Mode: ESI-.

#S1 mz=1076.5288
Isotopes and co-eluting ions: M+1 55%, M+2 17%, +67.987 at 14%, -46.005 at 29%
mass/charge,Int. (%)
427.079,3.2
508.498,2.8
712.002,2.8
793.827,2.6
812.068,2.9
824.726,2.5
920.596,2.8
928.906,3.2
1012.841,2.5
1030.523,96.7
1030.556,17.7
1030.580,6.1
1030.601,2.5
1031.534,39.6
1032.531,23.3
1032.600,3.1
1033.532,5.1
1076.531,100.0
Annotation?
Mass differences fit CH2O2 to 1030.523. No confident formula. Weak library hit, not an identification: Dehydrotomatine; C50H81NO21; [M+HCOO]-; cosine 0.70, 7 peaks. RT 293 s. Collision energy 10.

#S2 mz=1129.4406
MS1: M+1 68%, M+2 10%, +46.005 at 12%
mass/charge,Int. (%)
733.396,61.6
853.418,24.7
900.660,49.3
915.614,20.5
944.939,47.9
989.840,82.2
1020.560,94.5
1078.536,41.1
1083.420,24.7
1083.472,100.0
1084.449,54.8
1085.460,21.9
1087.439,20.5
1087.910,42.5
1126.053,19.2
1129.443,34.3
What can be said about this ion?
Mass differences fit C2H2O to 1087.439, CO2 to 1085.460. No confident formula. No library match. RT 295 s. Collision energy 10.

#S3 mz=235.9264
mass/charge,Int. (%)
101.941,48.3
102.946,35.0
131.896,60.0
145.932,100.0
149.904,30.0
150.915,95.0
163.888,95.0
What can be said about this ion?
Reads as inorganic or metal-containing ion. This scan alone may not settle the call. RT 287 s. Collision energy 10.

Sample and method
Acquired on: Waters SYNAPT G2-S
